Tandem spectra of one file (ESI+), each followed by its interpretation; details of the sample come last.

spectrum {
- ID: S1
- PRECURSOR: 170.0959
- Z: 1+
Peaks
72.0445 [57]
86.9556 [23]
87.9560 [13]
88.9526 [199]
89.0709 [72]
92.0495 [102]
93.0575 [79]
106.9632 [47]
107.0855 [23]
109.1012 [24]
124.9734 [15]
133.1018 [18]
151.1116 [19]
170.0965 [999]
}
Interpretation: Ion formula C12H12N+; adduct and structure open. A better scan would help confirm this. Elutes at 5.6 min.

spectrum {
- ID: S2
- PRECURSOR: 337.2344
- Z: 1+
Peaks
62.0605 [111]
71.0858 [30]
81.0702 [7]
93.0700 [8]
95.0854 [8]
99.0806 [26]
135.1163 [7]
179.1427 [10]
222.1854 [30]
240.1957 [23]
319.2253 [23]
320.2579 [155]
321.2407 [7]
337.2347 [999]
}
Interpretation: Ion formula probably C18H34NaO4+. Elutes at 5.6 min.

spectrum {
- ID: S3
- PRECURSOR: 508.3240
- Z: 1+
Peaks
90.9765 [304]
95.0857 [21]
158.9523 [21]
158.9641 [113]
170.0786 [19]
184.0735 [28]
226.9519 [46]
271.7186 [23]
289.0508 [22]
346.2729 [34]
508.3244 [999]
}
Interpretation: Neutral losses: C6H10O5 to 346.2729. Low-mass fragments fit 95.0857 C7H11+. Formula: undetermined. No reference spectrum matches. Elutes at 6.0 min.

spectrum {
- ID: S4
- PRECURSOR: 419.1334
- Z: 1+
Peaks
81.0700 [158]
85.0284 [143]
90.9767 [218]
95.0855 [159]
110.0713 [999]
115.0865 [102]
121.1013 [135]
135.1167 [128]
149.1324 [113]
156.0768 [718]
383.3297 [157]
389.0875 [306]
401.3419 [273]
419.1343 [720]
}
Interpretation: Ion formula probably C21H23O9+. The call may need more than this one scan. Elutes at 5.7 min.

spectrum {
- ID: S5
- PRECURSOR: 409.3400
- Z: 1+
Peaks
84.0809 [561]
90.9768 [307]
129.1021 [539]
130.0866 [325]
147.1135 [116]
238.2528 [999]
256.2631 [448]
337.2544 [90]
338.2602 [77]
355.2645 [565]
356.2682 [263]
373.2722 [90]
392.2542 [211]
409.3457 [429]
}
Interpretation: Ion formula probably C24H45N2O3+. A better scan would help confirm this. (p = 0.52). Elutes at 5.7 min.
Fragment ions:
84.0809 = C5H10N+
129.1021 = C6H13N2O+
130.0866 = C6H12NO2+
147.1135 = C6H15N2O2+
238.2528 = C16H32N+
256.2631 = C16H34NO+
409.3457 = C24H45N2O3+ (precursor)

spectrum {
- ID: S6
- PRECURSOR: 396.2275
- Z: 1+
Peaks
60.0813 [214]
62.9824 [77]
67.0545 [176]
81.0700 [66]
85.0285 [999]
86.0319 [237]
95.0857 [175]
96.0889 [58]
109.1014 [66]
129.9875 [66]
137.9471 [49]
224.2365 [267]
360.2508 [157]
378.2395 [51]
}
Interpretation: Neutral losses: HCl to 360.2508. Low-mass fragments fit 109.1014 C8H13+, 95.0857 C7H11+, 85.0285 C4H5O2+, 81.0700 C6H9+, 67.0545 C5H7+, 60.0813 C3H10N+. Formula: undetermined. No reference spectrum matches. Elutes at 5.4 min.

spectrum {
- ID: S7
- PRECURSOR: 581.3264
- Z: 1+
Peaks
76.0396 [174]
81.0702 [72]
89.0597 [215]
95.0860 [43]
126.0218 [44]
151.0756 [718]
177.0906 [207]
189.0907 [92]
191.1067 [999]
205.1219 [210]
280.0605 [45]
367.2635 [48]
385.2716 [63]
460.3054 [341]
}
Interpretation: Low-mass fragments fit 89.0597 C4H9O2+, 81.0702 C6H9+, 76.0396 C2H6NO2+. Formula: undetermined. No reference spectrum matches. Elutes at 5.2 min.

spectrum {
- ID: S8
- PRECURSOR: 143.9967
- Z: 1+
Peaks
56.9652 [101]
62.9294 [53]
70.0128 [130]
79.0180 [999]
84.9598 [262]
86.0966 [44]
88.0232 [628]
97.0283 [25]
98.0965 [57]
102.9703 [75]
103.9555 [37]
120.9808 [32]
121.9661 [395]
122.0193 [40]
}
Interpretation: Low-mass fragments fit 79.0180 C5H3O+. Formula: undetermined. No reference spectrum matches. Elutes at 5.6 min.

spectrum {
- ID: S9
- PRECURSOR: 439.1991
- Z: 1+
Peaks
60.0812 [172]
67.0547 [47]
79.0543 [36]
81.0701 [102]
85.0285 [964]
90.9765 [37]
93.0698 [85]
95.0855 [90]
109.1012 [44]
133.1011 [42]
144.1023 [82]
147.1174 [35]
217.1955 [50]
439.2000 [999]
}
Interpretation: Low-mass fragments fit 144.1023 C7H14NO2+, 95.0855 C7H11+, 93.0698 C7H9+, 85.0285 C4H5O2+, 81.0701 C6H9+, 60.0812 C3H10N+. Candidate ion formulas, none certain: C26H28N2NaO3+ (score 0.09, explains 93%). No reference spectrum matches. Elutes at 5.5 min.

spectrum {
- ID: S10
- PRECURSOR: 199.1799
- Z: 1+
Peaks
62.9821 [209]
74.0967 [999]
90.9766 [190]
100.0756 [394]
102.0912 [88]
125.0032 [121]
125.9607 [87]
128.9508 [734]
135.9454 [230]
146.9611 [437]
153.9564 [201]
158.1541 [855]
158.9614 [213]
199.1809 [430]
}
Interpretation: Ion formula probably C11H23N2O+. Elutes at 5.4 min.

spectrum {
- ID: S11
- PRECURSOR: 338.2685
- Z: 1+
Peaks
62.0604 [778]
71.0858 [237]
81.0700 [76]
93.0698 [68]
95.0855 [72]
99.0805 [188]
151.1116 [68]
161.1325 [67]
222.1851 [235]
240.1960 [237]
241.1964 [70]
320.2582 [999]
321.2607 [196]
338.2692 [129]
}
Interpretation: Probably NAE 18:3;O, C20H35NO3, as [M+H]+. (p = 0.81). Elutes at 5.7 min.
Fragment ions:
62.0604 = C2H8NO+
71.0858 = C5H11+
81.0700 = C6H9+
93.0698 = C7H9+
95.0855 = C7H11+
99.0805 = C6H11O+
151.1116 = C10H15O+
161.1325 = C12H17+
222.1851 = C14H24NO+
240.1960 = C14H26NO2+ (loss of C6H10O)
320.2582 = C20H34NO2+ (loss of H2O)
338.2692 = C20H36NO3+ (precursor)

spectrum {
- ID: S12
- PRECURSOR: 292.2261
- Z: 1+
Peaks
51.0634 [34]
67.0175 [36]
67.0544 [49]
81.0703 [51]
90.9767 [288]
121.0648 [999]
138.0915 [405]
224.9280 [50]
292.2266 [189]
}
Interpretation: [M+H]+ of C18H29NO2; best candidate, uncertain: N-[2-(4-hydroxyphenyl)ethyl]decanamide, CCCCCCCCCC(=O)NCCc1ccc(O)cc1. (p = 0.53). Elutes at 5.8 min.
Chance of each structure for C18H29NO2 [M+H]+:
53% N-[2-(4-hydroxyphenyl)ethyl]decanamide, CCCCCCCCCC(=O)NCCc1ccc(O)cc1
47% something else
Fragment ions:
67.0544 = C5H7+
81.0703 = C6H9+
121.0648 = C8H9O+
138.0915 = C8H12NO+
292.2266 = C18H30NO2+ (precursor)

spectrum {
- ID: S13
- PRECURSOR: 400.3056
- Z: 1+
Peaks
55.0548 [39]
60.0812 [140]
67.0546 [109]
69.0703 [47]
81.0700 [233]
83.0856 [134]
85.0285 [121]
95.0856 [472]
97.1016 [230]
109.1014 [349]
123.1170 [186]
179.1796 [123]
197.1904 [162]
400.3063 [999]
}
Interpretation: Ion C22H42NO5+, likely [M+H]+ of C22H41NO5; structure open. (p = 0.73). Elutes at 5.4 min.
Fragment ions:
55.0548 = C4H7+
60.0812 = C3H10N+
67.0546 = C5H7+
69.0703 = C5H9+
81.0700 = C6H9+
83.0856 = C6H11+
85.0285 = C4H5O2+
95.0856 = C7H11+
97.1016 = C7H13+
109.1014 = C8H13+
123.1170 = C9H15+
179.1796 = C13H23+
197.1904 = C13H25O+
400.3063 = C22H42NO5+ (precursor)

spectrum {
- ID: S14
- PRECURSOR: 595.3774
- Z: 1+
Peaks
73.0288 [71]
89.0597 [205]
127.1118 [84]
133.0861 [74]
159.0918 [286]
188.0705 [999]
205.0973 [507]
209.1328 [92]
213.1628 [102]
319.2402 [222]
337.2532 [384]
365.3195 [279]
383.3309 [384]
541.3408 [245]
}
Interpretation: Low-mass fragments fit 159.0918 C10H11N2+, 133.0861 C6H13O3+, 127.1118 C8H15O+, 89.0597 C4H9O2+, 73.0288 C3H5O2+. Formula: undetermined. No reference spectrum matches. Elutes at 5.2 min.

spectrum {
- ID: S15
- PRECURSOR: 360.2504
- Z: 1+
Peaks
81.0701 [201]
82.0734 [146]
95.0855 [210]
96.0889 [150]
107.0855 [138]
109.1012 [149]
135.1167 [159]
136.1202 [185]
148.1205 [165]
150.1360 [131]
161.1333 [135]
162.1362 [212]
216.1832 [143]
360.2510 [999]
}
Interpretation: Ion formula C20H35NNaO3+; adduct and structure open. This ion alone may not settle the call. Elutes at 5.6 min.

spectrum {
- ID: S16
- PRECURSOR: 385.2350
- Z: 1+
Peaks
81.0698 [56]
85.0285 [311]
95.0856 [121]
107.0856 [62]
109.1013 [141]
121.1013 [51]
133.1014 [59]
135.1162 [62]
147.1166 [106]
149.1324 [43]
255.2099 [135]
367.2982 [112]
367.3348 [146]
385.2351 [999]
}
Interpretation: Ion formula probably C22H34NaO4+. (p = 0.54). Elutes at 5.7 min.
Fragment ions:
81.0698 = C6H9+
85.0285 = C4H5O2+
95.0856 = C7H11+
107.0856 = C8H11+
109.1013 = C8H13+
121.1013 = C9H13+
133.1014 = C10H13+
135.1162 = C10H15+
147.1166 = C11H15+
149.1324 = C11H17+
255.2099 = C19H27+
385.2351 = C22H34NaO4+ (precursor)

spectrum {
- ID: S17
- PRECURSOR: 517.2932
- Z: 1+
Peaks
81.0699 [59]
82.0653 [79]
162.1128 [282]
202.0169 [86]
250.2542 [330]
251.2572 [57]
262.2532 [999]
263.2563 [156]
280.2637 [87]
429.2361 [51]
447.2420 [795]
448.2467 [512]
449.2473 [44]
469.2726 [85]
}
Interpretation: Low-mass fragments fit 162.1128 C7H16NO3+, 82.0653 C5H8N+, 81.0699 C6H9+. Formula: undetermined. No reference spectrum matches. Elutes at 5.3 min.

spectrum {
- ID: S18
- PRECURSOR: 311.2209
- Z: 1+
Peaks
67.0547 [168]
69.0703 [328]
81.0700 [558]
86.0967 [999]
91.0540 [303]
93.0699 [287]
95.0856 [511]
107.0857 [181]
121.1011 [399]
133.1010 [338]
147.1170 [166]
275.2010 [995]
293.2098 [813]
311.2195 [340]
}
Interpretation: Neutral losses: H2O to 293.2098, 2 H2O to 275.2010. Low-mass fragments fit 147.1170 C11H15+, 133.1010 C10H13+, 121.1011 C9H13+, 107.0857 C8H11+, 95.0856 C7H11+, 93.0699 C7H9+, 91.0540 C7H7+, 86.0967 C5H12N+, 81.0700 C6H9+, 69.0703 C5H9+, 67.0547 C5H7+. Formula: undetermined. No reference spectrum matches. Elutes at 5.2 min.

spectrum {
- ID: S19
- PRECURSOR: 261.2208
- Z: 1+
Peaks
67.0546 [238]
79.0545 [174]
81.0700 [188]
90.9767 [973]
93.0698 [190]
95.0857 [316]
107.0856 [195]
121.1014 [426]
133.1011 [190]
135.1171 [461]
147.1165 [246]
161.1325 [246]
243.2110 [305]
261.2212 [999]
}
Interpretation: Ion formula C18H29O+; adduct and structure open. (p = 1.00). Elutes at 5.3 min.
Fragment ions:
67.0546 = C5H7+
79.0545 = C6H7+
81.0700 = C6H9+
93.0698 = C7H9+
95.0857 = C7H11+
107.0856 = C8H11+
121.1014 = C9H13+
133.1011 = C10H13+
135.1171 = C10H15+
147.1165 = C11H15+
161.1325 = C12H17+
243.2110 = C18H27+ (loss of H2O)
261.2212 = C18H29O+ (precursor)

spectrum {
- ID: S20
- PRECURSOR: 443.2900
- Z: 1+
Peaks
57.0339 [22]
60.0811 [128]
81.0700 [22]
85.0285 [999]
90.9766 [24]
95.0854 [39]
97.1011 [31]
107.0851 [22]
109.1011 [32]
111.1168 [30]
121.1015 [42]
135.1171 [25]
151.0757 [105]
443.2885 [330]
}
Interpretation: Candidate ion formulas, none certain: C26H39N2O4+ (score 0.80, explains 86%). The first would be C26H38N2O4 as [M+H]+. If C26H39N2O4+: fragments: 151.0757 C9H11O2+, 121.1015 C9H13+, 85.0285 C4H5O2+, 60.0811 C3H10N+. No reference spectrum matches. Elutes at 5.3 min.

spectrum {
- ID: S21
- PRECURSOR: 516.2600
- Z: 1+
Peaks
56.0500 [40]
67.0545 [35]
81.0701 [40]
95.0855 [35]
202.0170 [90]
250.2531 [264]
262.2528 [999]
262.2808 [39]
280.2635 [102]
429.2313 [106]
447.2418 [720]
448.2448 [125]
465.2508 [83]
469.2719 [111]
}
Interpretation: Candidate ion formulas, none certain: C25H42NO8S+ (score 0.10, explains 84%). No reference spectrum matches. Elutes at 5.3 min.

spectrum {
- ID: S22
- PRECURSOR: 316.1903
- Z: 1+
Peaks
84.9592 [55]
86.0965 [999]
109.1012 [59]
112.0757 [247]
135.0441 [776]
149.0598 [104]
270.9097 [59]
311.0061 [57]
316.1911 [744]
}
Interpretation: [M+H]+ of C19H25NO3, probably piperettine, O=C(CCCCC=Cc1ccc2c(c1)OCO2)N1CCCCC1. Class: Benzodioxoles. (p = 0.76). Elutes at 5.9 min.
Chance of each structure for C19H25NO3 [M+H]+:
76% piperettine, O=C(CCCCC=Cc1ccc2c(c1)OCO2)N1CCCCC1
24% something else
Fragment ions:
86.0965 = C5H12N+ (*N1CCCCC1)
109.1012 = C8H13+
112.0757 = C6H10NO+ (*C(=O)N1CCCCC1)
135.0441 = C8H7O2+
149.0598 = C9H9O2+ (*C=Cc1ccc2c(c1)OCO2)
316.1911 = C19H26NO3+ (precursor)

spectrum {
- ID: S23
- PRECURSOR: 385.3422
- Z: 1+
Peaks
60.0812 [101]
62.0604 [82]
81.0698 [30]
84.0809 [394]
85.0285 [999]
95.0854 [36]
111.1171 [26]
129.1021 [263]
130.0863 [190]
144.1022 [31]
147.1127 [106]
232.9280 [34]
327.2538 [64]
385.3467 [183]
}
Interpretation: Ion C22H45N2O3+, likely [M+H]+ of C22H44N2O3; structure open. Class: Carboxylic acids and derivatives. (p = 0.83). Elutes at 5.9 min.
Chance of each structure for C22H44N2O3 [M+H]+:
13% 2-amino-6-(hexadecanoylamino)hexanoic acid, CCCCCCCCCCCCCCCC(=O)NCCCCC(N)C(=O)O
9% Lys-C16:0, CCCCCCCCCCCCCCCC(=O)NC(CCCCN)C(=O)O
78% something else
Fragment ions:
60.0812 = C3H10N+
62.0604 = C2H8NO+
84.0809 = C5H10N+
85.0285 = C4H5O2+
129.1021 = C6H13N2O+
130.0863 = C6H12NO2+
147.1127 = C6H15N2O2+
385.3467 = C22H45N2O3+ (precursor)

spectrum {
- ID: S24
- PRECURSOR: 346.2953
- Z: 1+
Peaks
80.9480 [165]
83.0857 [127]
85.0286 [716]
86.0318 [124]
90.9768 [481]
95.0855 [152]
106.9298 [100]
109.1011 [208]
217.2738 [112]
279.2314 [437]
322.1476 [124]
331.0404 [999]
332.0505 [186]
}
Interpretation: Ion formula probably C19H40NO4+. The call may need more than this one scan. Elutes at 5.3 min.

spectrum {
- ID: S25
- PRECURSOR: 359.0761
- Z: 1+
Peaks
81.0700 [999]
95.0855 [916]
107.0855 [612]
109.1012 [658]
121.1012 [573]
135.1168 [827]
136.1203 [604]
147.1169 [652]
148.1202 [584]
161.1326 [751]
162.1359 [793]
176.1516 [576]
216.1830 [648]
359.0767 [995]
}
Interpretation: Ion formula probably C18H15O8+. The call may need more than this one scan. Elutes at 5.6 min.

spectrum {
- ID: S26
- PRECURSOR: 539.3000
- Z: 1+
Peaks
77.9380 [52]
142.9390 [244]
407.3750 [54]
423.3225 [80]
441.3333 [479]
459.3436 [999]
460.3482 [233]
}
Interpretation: Ion C27H48NaO7S+, likely [M+Na]+ of C27H48O7S; structure open. A better scan would help confirm this. (p = 0.90). Elutes at 5.2 min.
Fragment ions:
441.3333 = C27H46NaO3+ (loss of H2O4S)
459.3436 = C27H48NaO4+ (loss of SO3)

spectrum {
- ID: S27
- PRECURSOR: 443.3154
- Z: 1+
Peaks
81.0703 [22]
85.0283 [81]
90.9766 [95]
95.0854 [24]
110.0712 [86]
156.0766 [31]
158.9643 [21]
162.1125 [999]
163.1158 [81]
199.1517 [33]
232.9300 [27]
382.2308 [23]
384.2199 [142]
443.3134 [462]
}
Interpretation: Low-mass fragments fit 162.1125 C7H16NO3+, 110.0712 C5H8N3+, 85.0283 C4H5O2+. Formula: undetermined. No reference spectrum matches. Elutes at 5.7 min.

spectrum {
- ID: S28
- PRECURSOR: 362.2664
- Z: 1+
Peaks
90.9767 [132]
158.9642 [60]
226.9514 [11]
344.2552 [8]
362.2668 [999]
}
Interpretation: Ion formula C20H37NNaO3+; adduct and structure open. This ion alone may not settle the call. Elutes at 5.5 min.

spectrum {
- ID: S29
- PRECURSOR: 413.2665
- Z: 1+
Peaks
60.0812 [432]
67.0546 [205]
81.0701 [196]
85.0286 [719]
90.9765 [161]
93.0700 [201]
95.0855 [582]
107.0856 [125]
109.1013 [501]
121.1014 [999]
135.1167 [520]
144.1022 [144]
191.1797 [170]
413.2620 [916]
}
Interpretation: Low-mass fragments fit 144.1022 C7H14NO2+, 135.1167 C10H15+, 121.1014 C9H13+, 109.1013 C8H13+, 107.0856 C8H11+, 95.0855 C7H11+, 93.0700 C7H9+, 85.0286 C4H5O2+, 81.0701 C6H9+, 67.0546 C5H7+, 60.0812 C3H10N+. Formula: undetermined. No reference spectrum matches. Elutes at 5.3 min.

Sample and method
Sample origin: Homo sapiens
MS platform: Q Exactive
Preparation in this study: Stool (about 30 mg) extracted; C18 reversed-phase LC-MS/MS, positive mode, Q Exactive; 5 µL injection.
Sample: clinical group: inflammatory bowel disease; material: feces; method: C18 reversed-phase, positive mode, Q Exactive
Project: SEED - Hyperbaric
Keywords: stool
